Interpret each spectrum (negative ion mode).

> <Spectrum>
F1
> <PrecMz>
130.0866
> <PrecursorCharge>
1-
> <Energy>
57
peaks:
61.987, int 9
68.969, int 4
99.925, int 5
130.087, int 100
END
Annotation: Best ion formula, uncertain: C6H12NO2-. tR 3.6 min.

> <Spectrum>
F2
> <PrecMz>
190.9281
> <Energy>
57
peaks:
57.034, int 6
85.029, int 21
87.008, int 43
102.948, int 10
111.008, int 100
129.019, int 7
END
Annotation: Reads as inorganic or metal-containing ion. A better scan would help confirm this. The spectrum may be mixed. tR 3.5 min.

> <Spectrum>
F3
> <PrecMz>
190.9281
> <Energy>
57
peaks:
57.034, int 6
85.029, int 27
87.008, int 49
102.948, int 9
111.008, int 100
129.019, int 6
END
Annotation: Reads as inorganic or metal-containing ion. A better scan would help confirm this. The spectrum may be mixed. tR 3.5 min.

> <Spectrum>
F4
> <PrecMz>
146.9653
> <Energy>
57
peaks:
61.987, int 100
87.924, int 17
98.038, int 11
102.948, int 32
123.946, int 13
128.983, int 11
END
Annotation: Reads as inorganic or metal-containing ion. A better scan would help confirm this. The spectrum may be mixed. tR 3.5 min.

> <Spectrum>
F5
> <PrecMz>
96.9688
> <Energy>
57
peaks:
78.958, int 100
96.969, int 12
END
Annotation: Best ion formula, uncertain: CH2ClO3-. A better scan would help confirm this. tR 3.6 min.
Peak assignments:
- m/z 78.958 CClO2- loss of H2O
- m/z 96.969 CH2ClO3- (precursor)

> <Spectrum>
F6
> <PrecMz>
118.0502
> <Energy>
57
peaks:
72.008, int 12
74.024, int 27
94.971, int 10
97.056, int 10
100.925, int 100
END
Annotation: Ion formula C4H8NO3-; adduct and structure open. tR 3.5 min.

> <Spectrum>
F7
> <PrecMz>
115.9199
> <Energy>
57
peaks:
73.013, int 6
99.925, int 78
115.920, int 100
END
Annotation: Reads as inorganic or metal-containing ion. A better scan would help confirm this. The spectrum may be mixed. tR 3.5 min.

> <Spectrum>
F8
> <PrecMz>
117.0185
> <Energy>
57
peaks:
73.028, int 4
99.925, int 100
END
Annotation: Ion formula C4H5O4-; adduct and structure open. The spectrum may be mixed. tR 3.5 min.

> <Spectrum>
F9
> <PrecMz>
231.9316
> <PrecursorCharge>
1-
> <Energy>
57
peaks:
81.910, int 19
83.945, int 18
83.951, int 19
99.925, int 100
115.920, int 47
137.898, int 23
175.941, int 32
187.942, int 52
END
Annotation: Reads as inorganic or metal-containing ion. tR 3.5 min.

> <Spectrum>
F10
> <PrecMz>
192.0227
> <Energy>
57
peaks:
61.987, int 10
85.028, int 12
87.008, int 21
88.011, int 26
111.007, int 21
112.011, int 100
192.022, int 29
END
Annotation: Ion formula C6H7O7-; adduct and structure open. What was isolated is the M+1 isotope of that ion. tR 3.5 min.

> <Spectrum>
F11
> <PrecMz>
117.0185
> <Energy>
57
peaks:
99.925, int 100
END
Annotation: Ion formula C4H5O4-; adduct and structure open. The spectrum may be mixed. tR 3.6 min.

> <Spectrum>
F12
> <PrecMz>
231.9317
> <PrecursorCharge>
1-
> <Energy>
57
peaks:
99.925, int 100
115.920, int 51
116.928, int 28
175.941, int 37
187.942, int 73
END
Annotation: Reads as inorganic or metal-containing ion. tR 3.5 min.

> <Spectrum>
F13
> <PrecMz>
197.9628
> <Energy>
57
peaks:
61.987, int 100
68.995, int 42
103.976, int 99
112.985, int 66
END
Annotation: Reads as salt cluster ion (C2NO5F3Na-). tR 3.5 min.

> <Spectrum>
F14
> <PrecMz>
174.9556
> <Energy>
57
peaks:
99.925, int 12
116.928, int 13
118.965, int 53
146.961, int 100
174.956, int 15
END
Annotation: Reads as calcium adduct ion (CaC3H3O6-). tR 3.5 min.

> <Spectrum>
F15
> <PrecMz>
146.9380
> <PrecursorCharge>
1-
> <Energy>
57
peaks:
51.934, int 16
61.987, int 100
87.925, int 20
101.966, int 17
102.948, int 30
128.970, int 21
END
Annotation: Reads as inorganic or metal-containing ion. The spectrum may be mixed. tR 3.5 min.

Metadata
Acquired on: Thermo Q Exactive HF hybrid Orbitrap
Preparation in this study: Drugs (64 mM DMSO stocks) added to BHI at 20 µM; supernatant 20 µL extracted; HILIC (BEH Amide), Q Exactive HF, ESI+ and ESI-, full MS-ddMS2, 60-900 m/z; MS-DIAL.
Sample: medium: Brain Heart Infusion; material: bacterial growth medium; dose: 20 µM; run type: medium control; treatment: Nizatidine
Data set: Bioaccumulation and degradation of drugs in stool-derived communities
